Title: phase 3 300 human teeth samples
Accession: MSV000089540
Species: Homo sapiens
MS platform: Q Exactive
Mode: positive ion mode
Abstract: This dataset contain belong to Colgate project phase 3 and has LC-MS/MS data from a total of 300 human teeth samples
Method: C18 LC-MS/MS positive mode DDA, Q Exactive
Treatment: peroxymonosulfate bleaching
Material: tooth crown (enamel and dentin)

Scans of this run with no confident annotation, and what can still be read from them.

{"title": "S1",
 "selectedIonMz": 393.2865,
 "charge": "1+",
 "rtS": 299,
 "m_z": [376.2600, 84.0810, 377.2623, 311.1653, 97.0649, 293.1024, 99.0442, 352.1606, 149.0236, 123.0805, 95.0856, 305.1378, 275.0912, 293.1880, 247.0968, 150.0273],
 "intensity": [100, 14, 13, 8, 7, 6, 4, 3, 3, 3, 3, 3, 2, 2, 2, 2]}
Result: Fragments: 376.2600 C21H34N3O3+, 97.0649 C6H9O+, 84.0810 C5H10N+. Best ion formula, uncertain: C21H37N4O3+.

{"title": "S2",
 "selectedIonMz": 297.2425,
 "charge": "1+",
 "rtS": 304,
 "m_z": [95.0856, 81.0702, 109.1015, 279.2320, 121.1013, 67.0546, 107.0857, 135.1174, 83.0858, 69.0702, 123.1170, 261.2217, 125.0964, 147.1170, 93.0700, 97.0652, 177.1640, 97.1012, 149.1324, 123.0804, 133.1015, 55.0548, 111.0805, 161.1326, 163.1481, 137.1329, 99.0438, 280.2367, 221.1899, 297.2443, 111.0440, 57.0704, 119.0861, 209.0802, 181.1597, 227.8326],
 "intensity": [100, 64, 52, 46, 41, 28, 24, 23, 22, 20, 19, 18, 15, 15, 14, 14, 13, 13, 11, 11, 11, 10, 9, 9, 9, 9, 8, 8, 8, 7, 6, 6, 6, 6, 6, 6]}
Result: Fragment formulas: 95.0856 C7H11+, 81.0702 C6H9+. Tentatively the lipid FA 18:1;O2 (C18H34O4, [M+H-H2O]+).

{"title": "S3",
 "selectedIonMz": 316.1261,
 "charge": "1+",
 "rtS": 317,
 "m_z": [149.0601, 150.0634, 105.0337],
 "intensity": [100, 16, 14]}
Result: Ion C18H19O5+, likely [M+H]+ of C18H18O5; structure open. The selected precursor is its M+1 isotope peak.

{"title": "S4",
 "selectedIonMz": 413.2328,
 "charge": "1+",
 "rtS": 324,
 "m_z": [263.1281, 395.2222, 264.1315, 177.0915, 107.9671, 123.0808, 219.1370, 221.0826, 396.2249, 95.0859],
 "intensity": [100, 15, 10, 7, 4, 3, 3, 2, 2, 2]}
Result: Fragment formulas: 395.2222 C25H31O4+, 263.1281 C15H19O4+. Ion C25H33O5+, likely [M+H]+ of C25H32O5; structure open.

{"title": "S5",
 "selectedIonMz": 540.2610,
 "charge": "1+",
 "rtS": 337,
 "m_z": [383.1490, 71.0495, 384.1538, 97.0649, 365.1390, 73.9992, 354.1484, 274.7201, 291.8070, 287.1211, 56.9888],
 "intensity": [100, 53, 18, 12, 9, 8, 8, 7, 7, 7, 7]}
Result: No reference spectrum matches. No confident formula. By mass alone: 97.0649 C6H9O+, 71.0495 C4H7O+.

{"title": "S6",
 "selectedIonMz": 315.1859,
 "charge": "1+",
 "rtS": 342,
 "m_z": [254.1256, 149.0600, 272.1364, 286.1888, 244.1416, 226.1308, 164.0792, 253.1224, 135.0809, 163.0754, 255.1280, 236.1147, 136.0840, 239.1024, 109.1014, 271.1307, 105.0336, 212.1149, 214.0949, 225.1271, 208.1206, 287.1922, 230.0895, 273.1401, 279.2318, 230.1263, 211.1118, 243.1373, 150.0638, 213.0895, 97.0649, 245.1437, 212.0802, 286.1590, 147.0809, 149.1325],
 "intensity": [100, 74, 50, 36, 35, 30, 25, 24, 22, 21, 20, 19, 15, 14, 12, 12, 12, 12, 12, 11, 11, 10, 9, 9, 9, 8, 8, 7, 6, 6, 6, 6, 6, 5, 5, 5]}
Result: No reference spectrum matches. No confident formula. By mass alone: 149.1325 C11H17+, 109.1014 C8H13+, 97.0649 C6H9O+.

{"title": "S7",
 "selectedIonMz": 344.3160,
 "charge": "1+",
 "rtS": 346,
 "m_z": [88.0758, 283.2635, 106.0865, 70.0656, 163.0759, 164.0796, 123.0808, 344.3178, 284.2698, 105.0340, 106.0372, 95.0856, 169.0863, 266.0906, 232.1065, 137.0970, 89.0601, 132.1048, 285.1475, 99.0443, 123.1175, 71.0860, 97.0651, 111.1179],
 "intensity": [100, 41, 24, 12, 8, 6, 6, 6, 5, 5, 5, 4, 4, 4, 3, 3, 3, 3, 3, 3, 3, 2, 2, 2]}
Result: Assigned ions: 283.2635 C18H35O2+, 88.0758 C4H10NO+. Tentatively N,N-bis(2-hydroxyethyl)hexadecanamide, CCCCCCCCCCCCCCCC(=O)N(CCO)CCO or a related isomer (C20H41NO3, [M+H]+). Likely class: Fatty Acyls.
Ranked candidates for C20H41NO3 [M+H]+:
  N,N-bis(2-hydroxyethyl)hexadecanamide, CCCCCCCCCCCCCCCC(=O)N(CCO)CCO: 63%
  2-(2-hydroxyethylamino)ethyl hexadecanoate, CCCCCCCCCCCCCCCC(=O)OCCNCCO (in silico): 4%
  other: 33%

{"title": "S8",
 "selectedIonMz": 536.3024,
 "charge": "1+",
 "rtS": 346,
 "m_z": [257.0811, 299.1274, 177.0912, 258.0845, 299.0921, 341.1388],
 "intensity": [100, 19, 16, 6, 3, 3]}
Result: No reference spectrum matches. Formula candidates: C32H42NO6+ (82% of fragment height).

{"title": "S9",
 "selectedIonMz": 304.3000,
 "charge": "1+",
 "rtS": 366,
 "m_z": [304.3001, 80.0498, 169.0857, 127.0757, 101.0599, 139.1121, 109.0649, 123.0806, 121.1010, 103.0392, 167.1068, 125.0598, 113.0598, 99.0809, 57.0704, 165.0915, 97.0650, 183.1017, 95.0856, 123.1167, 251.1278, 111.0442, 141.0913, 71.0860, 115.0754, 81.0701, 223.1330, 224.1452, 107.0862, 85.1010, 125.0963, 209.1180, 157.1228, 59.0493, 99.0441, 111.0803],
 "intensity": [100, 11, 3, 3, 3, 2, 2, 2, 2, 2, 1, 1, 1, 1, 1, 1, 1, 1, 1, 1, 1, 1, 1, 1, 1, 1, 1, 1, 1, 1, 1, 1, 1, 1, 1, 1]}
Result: Assigned ions: 121.1010 C9H13+, 95.0856 C7H11+, 80.0498 C5H6N+, 57.0704 C4H9+. Tentatively Cetylpyridinium, CCCCCCCCCCCCCCCC[n+]1ccccc1 or a related isomer (C21H38N, [M]+).

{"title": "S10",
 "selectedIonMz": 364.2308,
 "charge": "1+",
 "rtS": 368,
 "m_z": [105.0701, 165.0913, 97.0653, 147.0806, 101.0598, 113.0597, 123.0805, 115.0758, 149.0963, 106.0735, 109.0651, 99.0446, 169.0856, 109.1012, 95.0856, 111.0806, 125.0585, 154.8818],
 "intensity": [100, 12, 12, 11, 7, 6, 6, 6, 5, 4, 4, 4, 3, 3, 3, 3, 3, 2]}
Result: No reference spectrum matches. Formula candidates: C21H34NO2S+ (84% of fragment height). By mass alone: 115.0758 C6H11O2+, 113.0597 C6H9O2+, 105.0701 C8H9+, 101.0598 C5H9O2+, 97.0653 C6H9O+.

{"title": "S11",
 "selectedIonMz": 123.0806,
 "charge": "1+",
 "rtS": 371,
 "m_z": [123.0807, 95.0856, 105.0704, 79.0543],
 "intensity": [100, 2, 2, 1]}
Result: Assigned ions: 105.0704 C8H9+, 95.0856 C7H11+, 79.0543 C6H7+. Ion C8H11O+, likely [M+H]+ of C8H10O; structure open.
Ranked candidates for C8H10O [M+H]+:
  5-Hepten-3-yn-2-one, 6-methyl- (9CI), CC(=O)C#CC=C(C)C: 6%
  2-cyclohex-3-en-1-ylideneacetaldehyde, O=CC=C1CC=CCC1: 5%
  octa-2,4,7-trienal, C=CCC=CC=CC=O: 4%
  other: 85%

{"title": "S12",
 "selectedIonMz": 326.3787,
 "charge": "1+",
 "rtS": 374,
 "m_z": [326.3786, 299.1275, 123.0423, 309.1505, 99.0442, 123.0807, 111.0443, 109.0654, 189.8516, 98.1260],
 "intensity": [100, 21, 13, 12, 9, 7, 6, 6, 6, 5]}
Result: Best ion formula, uncertain: C22H48N+.

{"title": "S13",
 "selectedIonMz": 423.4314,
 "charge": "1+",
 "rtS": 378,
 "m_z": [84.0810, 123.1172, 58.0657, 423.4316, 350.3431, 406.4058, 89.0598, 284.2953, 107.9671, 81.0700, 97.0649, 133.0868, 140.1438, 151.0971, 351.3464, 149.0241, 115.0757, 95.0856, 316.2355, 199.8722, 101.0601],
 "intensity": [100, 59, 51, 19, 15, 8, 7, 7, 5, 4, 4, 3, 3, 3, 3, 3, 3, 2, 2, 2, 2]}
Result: Peaks explained: 406.4058 C27H52NO+, 350.3431 C23H44NO+, 284.2953 C18H38NO+, 123.1172 C9H15+, 84.0810 C5H10N+, 58.0657 C3H8N+. Likely N-(2,2,6,6-tetramethylpiperidin-4-yl)octadecanamide, CCCCCCCCCCCCCCCCCC(=O)NC1CC(C)(C)NC(C)(C)C1 or a close isomer (C27H54N2O, [M+H]+). Likely class: Fatty Acyls.
Ranked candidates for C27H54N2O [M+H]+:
  N-(2,2,6,6-tetramethylpiperidin-4-yl)octadecanamide, CCCCCCCCCCCCCCCCCC(=O)NC1CC(C)(C)NC(C)(C)C1: 76%
  other: 24%

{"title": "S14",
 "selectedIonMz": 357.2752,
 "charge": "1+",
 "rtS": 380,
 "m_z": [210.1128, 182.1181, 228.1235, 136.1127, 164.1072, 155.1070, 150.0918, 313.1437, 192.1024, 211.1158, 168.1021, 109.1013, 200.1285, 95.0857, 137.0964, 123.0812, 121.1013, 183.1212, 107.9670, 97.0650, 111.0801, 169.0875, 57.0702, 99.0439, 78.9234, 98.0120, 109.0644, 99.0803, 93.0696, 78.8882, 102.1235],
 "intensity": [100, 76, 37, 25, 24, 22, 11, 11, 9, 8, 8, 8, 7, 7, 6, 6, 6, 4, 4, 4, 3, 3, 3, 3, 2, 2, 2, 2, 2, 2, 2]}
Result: Fragments: 228.1235 C11H18NO4+, 182.1181 C10H16NO2+, 164.1072 C10H14NO+, 155.1070 C9H15O2+, 150.0918 C9H12NO+, 136.1127 C9H14N+. Ion C19H37N2O4+, likely [M+NH4]+ of C19H33NO4; structure open.

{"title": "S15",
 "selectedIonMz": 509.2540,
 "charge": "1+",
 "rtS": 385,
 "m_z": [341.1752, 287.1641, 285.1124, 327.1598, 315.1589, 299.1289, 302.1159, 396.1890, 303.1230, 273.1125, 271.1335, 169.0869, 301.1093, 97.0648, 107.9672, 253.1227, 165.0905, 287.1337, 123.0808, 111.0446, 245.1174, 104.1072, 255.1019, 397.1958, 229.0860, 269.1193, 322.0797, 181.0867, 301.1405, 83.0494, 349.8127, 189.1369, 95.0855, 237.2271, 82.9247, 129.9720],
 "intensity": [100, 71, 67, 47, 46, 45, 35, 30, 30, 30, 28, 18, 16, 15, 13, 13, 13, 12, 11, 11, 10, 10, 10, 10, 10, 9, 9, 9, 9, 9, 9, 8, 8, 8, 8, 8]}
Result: Peaks explained: 341.1752 C21H25O4+, 287.1641 C18H23O3+, 285.1124 C17H17O4+. Ion C30H37O7+, likely [M+H]+ of C30H36O7; structure open.

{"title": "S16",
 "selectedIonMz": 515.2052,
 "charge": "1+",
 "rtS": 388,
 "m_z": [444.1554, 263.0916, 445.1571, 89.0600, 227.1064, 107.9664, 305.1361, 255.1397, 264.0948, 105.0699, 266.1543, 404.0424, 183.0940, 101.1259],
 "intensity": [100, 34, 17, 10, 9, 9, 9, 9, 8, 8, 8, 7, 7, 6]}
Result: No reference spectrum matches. No confident formula. By mass alone: 105.0699 C8H9+, 89.0600 C4H9O2+.
